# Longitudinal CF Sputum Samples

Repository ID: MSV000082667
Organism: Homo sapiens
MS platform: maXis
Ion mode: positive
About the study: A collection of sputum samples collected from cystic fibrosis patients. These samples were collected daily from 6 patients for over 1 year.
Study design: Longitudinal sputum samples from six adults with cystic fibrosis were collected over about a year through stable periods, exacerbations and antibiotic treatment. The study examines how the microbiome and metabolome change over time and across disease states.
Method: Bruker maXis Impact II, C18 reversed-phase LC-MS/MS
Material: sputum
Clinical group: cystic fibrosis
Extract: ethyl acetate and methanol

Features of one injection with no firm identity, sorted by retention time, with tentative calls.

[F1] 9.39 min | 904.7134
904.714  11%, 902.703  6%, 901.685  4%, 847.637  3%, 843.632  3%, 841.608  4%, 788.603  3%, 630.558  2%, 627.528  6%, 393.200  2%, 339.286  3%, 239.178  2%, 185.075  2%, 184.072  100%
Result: Likely formula C54H98NO7P ([M+H]+, ion C54H99NO7P+). Class: Glycerophospholipids.

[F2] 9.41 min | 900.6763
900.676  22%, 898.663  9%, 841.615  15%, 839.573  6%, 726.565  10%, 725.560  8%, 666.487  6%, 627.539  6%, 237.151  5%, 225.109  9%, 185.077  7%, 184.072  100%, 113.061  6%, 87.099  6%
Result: Tentative composition C52H96NNaO7P+. This ion alone may not settle the call.
Annotated peaks: 225.109 = C10H18NaO4+; 725.560 = C44H79NaO4P+; 900.676 = precursor

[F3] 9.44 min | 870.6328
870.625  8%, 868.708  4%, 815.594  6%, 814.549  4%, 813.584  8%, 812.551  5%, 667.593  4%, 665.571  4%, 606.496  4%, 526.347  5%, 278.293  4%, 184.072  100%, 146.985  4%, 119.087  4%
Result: Probably PC O-44:9, C52H88NO7P, as [M+H]+. This scan alone may not settle the call.
Annotated peaks: 815.594 = C49H84O7P+ (C3H5N lost); 870.625 = precursor
